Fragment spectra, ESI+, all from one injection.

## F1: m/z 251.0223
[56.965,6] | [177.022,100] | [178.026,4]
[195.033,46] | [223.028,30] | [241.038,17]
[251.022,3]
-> Likely calcium adduct ion: CaC10H11O5+. tR 2.1 min.

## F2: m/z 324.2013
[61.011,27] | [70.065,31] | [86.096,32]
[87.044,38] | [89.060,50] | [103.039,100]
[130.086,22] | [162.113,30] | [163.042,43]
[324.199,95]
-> Best ion formula, uncertain: C14H30NO7+. Another ion of the same compound would help confirm this. tR 2.2 min.
Assigned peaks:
  70.065 = C4H8N+
  86.096 = C5H12N+
  87.044 = C4H7O2+
  89.060 = C4H9O2+
  103.039 = C4H7O3+
  130.086 = C6H12NO2+ loss of C8H18O5
  162.113 = C7H16NO3+ loss of C7H14O4
  324.199 = C14H30NO7+ precursor

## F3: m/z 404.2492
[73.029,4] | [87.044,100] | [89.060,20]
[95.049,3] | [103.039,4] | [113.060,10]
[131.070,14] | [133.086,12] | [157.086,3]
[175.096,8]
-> Best ion formula, uncertain: C16H38NO10+. Another ion of the same compound would help confirm this. tR 2.2 min.
Assigned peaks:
  73.029 = C3H5O2+
  87.044 = C4H7O2+
  89.060 = C4H9O2+
  103.039 = C4H7O3+
  113.060 = C6H9O2+
  131.070 = C6H11O3+
  175.096 = C8H15O4+

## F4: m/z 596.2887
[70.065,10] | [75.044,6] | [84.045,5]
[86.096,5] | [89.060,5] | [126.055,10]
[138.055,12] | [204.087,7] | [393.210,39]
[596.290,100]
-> Best ion formula, uncertain: C24H47NNaO14+. Another ion of the same compound would help confirm this. tR 2.3 min.
Assigned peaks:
  70.065 = C4H8N+
  75.044 = C3H7O2+
  84.045 = C4H6NO+
  86.096 = C5H12N+
  89.060 = C4H9O2+
  126.055 = C6H8NO2+
  138.055 = C7H8NO2+
  204.087 = C8H14NO5+
  393.210 = C16H34NaO9+
  596.290 = C24H47NNaO14+ precursor

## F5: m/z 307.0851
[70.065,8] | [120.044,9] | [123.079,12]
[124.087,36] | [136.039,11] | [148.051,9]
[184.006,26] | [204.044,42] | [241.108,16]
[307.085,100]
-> [M+H]+ of C13H14N4O3S, probably Cc1cc(C)nc(NS(=O)(=O)c2ccc(NC=O)cc2)n1. tR 2.3 min.
Chance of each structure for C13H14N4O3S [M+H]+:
  0.72 Cc1cc(C)nc(NS(=O)(=O)c2ccc(NC=O)cc2)n1
  0.28 other
Assigned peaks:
  70.065 = C4H8N+
  120.044 = C7H6NO+ loss of C6H9N3O2S
  123.079 = C6H9N3+•
  124.087 = C6H10N3+ loss of C7H5NO3S
  136.039 = C7H6NO2+ loss of C6H9N3OS
  148.051 = C7H6N3O+ loss of C6H9NO2S
  184.006 = C7H6NO3S+ loss of C6H9N3
  204.044 = C6H10N3O3S+ loss of C7H5N
  241.108 = C13H13N4O+ loss of H2O2S
  307.085 = C13H15N4O3S+ precursor

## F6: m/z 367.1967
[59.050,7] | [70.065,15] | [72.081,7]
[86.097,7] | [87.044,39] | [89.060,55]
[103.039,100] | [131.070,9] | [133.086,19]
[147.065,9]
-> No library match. Candidate ion formulas, none certain: C17H27N4O5+ (score 0.34, explains 100%). By mass alone: 147.065 C6H11O4+, 131.070 C6H11O3+, 103.039 C4H7O3+, 89.060 C4H9O2+, 87.044 C4H7O2+, 86.097 C5H12N+, 72.081 C4H10N+, 70.065 C4H8N+, 59.050 C3H7O+. Possible markers: 89.060 (polyethylene glycol unit), 70.065 (proline immonium). tR 2.3 min.

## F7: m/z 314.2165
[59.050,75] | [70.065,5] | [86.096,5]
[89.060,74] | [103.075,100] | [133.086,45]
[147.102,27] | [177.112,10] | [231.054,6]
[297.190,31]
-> [M+NH4]+ of C13H28O7, probably hexaethylene glycol monomethyl ether, COCCOCCOCCOCCOCCOCCO. tR 2.3 min.
Chance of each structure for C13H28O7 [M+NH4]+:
  0.78 hexaethylene glycol monomethyl ether, COCCOCCOCCOCCOCCOCCO
  0.22 other
Assigned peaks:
  59.050 = C3H7O+
  89.060 = C4H9O2+
  103.075 = C5H11O2+
  147.102 = C7H15O3+ loss of C6H17NO4
  297.190 = C13H29O7+ loss of NH3

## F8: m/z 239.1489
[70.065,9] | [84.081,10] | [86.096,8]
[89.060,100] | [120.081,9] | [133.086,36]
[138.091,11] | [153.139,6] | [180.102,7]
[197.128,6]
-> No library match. No confident formula. By mass alone: 153.139 C9H17N2+, 138.091 C8H12NO+, 120.081 C8H10N+, 89.060 C4H9O2+, 86.096 C5H12N+, 84.081 C5H10N+, 70.065 C4H8N+. Possible markers: 89.060 (polyethylene glycol unit). tR 2.3 min.

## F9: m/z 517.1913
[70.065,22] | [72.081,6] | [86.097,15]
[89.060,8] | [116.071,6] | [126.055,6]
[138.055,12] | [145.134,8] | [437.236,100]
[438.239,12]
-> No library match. No confident formula. Neutral losses: SO3 to 437.236. By mass alone: 145.134 C7H17N2O+, 138.055 C7H8NO2+, 126.055 C6H8NO2+, 116.071 C5H10NO2+, 89.060 C4H9O2+, 86.097 C5H12N+, 72.081 C4H10N+, 70.065 C4H8N+. Possible markers: 70.065 (proline immonium). tR 2.3 min.

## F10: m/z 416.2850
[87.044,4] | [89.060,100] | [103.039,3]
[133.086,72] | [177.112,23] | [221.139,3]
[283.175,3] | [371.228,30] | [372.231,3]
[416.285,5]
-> Likely formula C18H38O9 ([M+NH4]+, ion C18H42NO9+). Class: Organooxygen compounds. tR 2.3 min.
Chance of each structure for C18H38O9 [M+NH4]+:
  0.41 3,6,9,12,15,18,21,24-octaoxahexacosan-1-ol, CCOCCOCCOCCOCCOCCOCCOCCOCCO
  0.59 other
Assigned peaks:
  87.044 = C4H7O2+
  89.060 = C4H9O2+
  177.112 = C8H17O4+
  371.228 = C16H35O9+ loss of C2H7N
  416.285 = C18H42NO9+ precursor

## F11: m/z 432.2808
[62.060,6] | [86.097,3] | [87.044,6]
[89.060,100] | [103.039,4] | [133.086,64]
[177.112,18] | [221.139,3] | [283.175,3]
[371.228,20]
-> [M+NH4]+ of C18H38O10, probably Nonaethylene glycol, OCCOCCOCCOCCOCCOCCOCCOCCOCCO. Class: Organooxygen compounds. tR 2.3 min.
Chance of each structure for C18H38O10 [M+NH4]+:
  0.86 Nonaethylene glycol, OCCOCCOCCOCCOCCOCCOCCOCCOCCO
  0.14 other
Assigned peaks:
  87.044 = C4H7O2+
  89.060 = C4H9O2+
  103.039 = C4H7O3+
  177.112 = C8H17O4+
  371.228 = C16H35O9+ loss of C2H7NO

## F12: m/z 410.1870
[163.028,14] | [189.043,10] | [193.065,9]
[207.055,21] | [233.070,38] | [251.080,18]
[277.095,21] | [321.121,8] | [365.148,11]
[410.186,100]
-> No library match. No confident formula. tR 2.3 min.

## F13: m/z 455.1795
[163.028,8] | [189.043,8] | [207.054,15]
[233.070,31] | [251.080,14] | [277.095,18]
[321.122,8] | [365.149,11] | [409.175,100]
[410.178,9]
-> Reads as metal adduct ion. tR 2.4 min.

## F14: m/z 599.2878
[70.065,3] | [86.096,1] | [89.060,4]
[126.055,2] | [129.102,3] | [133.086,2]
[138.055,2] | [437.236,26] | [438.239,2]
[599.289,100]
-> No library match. No confident formula. Neutral losses: C6H10O5 to 437.236. By mass alone: 138.055 C7H8NO2+, 129.102 C6H13N2O+, 126.055 C6H8NO2+, 89.060 C4H9O2+, 86.096 C5H12N+, 70.065 C4H8N+. Possible markers: 89.060 (polyethylene glycol unit). tR 2.4 min.

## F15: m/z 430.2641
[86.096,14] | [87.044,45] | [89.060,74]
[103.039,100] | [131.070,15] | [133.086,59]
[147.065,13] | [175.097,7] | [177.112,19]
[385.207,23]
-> [M+NH4]+ of C18H36O10; best candidate, uncertain: CCOC(=O)COCCOCCOCCOCCOCCOCCOCCO. tR 2.4 min.
Chance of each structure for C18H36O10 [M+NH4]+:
  0.68 CCOC(=O)COCCOCCOCCOCCOCCOCCOCCO
  0.05 COC(=O)CCOCCOCCOCCOCCOCCOCCOCCO
  0.27 other
Assigned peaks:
  87.044 = C4H7O2+
  89.060 = C4H9O2+
  103.039 = C4H7O3+
  131.070 = C6H11O3+
  147.065 = C6H11O4+
  175.097 = C8H15O4+
  177.112 = C8H17O4+
  385.207 = C16H33O10+ loss of C2H7N

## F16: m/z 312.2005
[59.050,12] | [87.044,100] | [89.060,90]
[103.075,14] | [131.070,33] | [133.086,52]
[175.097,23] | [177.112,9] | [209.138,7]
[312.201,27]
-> Likely formula C13H26O7 ([M+NH4]+, ion C13H30NO7+). tR 2.4 min.
Chance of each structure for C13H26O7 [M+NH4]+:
  0.29 COCCOCCOCCOCCOCCC(=O)OC
  0.04 OCCOCCOCCOCCOCCOCC1CO1
  0.04 COCCOCCOCCOCCOCCOCC=O
  0.63 other
Assigned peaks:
  59.050 = C3H7O+
  87.044 = C4H7O2+
  89.060 = C4H9O2+
  103.075 = C5H11O2+
  131.070 = C6H11O3+ loss of C7H19NO4
  177.112 = C8H17O4+ loss of C5H13NO3
  209.138 = C9H21O5+ loss of C4H9NO2
  312.201 = C13H30NO7+ precursor

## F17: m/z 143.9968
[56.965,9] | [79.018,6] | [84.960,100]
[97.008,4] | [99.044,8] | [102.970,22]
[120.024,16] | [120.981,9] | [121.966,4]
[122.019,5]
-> Reads as inorganic or metal-containing ion. This scan alone may not settle the call. tR 2.4 min.

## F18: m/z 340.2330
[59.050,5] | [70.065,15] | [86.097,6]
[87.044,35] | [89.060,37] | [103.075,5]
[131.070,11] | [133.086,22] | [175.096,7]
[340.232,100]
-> Best ion formula, uncertain: C15H34NO7+. Another ion of the same compound would help confirm this. tR 2.4 min.
Assigned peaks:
  59.050 = C3H7O+
  70.065 = C4H8N+
  86.097 = C5H12N+
  87.044 = C4H7O2+
  89.060 = C4H9O2+
  103.075 = C5H11O2+
  131.070 = C6H11O3+
  175.096 = C8H15O4+ loss of C7H19NO3
  340.232 = C15H34NO7+ precursor

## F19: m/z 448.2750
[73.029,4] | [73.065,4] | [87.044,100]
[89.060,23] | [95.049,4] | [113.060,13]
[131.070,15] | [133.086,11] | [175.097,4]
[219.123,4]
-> Best ion formula, uncertain: C18H42NO11+. tR 2.4 min.
Assigned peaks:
  73.029 = C3H5O2+
  87.044 = C4H7O2+
  89.060 = C4H9O2+
  95.049 = C6H7O+
  113.060 = C6H9O2+
  131.070 = C6H11O3+
  175.097 = C8H15O4+
  219.123 = C10H19O5+

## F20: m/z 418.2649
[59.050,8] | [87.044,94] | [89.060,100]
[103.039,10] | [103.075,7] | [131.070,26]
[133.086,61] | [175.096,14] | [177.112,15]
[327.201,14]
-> Likely formula C17H36O10 ([M+NH4]+, ion C17H40NO10+). tR 2.5 min.
Assigned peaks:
  59.050 = C3H7O+
  87.044 = C4H7O2+
  89.060 = C4H9O2+
  103.039 = C4H7O3+
  103.075 = C5H11O2+
  131.070 = C6H11O3+
  175.096 = C8H15O4+
  177.112 = C8H17O4+
  327.201 = C14H31O8+ loss of C3H9NO2

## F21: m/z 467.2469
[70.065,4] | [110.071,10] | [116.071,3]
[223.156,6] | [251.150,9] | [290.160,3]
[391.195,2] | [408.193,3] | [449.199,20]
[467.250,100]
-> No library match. No confident formula. By mass alone: 116.071 C5H10NO2+, 110.071 C5H8N3+, 70.065 C4H8N+. Possible markers: 110.071 (histidine immonium), 70.065 (proline immonium). tR 2.5 min.

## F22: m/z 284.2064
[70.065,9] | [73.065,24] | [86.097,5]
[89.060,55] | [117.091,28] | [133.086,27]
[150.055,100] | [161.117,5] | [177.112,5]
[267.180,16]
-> Composition C12H30NO6+; not identified further. tR 2.5 min.
Assigned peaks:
  73.065 = C4H9O+
  89.060 = C4H9O2+ loss of C8H21NO4
  117.091 = C6H13O2+ loss of C6H17NO4
  267.180 = C12H27O6+ loss of NH3

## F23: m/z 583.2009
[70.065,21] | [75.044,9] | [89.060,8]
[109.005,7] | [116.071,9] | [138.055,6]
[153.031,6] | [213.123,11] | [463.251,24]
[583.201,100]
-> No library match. No confident formula. By mass alone: 138.055 C7H8NO2+, 116.071 C5H10NO2+, 89.060 C4H9O2+, 75.044 C3H7O2+, 70.065 C4H8N+. Possible markers: 89.060 (polyethylene glycol unit), 70.065 (proline immonium). tR 2.5 min.

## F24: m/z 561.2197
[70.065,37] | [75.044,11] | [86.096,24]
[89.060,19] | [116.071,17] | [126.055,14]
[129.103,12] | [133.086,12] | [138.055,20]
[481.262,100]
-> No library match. No confident formula. Neutral losses: SO3 to 481.262. By mass alone: 138.055 C7H8NO2+, 129.103 C6H13N2O+, 126.055 C6H8NO2+, 116.071 C5H10NO2+, 89.060 C4H9O2+, 86.096 C5H12N+, 75.044 C3H7O2+, 70.065 C4H8N+. Possible markers: 89.060 (polyethylene glycol unit), 86.096 (leucine or isoleucine immonium), 70.065 (proline immonium). tR 2.5 min.

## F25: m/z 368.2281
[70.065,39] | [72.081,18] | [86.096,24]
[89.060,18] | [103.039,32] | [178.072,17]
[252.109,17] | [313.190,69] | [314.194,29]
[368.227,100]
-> Best ion formula, uncertain: C16H34NO8+. Another ion of the same compound would help confirm this. tR 2.5 min.
Assigned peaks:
  70.065 = C4H8N+
  72.081 = C4H10N+
  86.096 = C5H12N+
  89.060 = C4H9O2+
  103.039 = C4H7O3+
  368.227 = C16H34NO8+ precursor

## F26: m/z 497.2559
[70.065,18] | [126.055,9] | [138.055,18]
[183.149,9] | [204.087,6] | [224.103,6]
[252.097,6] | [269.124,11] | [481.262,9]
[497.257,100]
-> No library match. No confident formula. By mass alone: 138.055 C7H8NO2+, 126.055 C6H8NO2+, 70.065 C4H8N+. Possible markers: 70.065 (proline immonium). tR 2.5 min.

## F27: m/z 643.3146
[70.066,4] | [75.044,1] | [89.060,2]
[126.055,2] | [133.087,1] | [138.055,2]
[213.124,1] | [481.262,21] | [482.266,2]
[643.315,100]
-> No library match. No confident formula. Neutral losses: C6H10O5 to 481.262. By mass alone: 138.055 C7H8NO2+, 126.055 C6H8NO2+, 89.060 C4H9O2+, 75.044 C3H7O2+, 70.066 C4H8N+. Possible markers: 70.066 (proline immonium). tR 2.5 min.

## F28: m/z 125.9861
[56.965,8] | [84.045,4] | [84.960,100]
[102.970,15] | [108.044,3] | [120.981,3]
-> Likely calcium adduct ion: CaC3H4NO2+. tR 2.5 min.

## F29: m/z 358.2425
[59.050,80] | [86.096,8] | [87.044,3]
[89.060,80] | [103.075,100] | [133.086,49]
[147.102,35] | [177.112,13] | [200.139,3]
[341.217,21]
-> [M+NH4]+ of C15H32O8, probably COCCOCCOCCOCCOCCOCCOCCO. Class: Organooxygen compounds. tR 2.6 min.
Chance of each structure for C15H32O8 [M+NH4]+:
  0.79 COCCOCCOCCOCCOCCOCCOCCO
  0.21 other
Assigned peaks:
  59.050 = C3H7O+
  89.060 = C4H9O2+
  103.075 = C5H11O2+
  147.102 = C7H15O3+
  177.112 = C8H17O4+ loss of C7H19NO4
  341.217 = C15H33O8+ loss of NH3

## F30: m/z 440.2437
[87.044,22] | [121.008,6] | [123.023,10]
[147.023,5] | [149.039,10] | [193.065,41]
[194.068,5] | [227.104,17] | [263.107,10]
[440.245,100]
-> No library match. No confident formula. By mass alone: 87.044 C4H7O2+. tR 2.6 min.

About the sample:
Sample origin: Homo sapiens
Instrument: Q Exactive
Study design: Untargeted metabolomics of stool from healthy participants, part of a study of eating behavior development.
Extract: ethanol-water (9:1)
Material: stool
Method: C18 RP-UHPLC, Q Exactive, positive mode
Clinical group: healthy
Title: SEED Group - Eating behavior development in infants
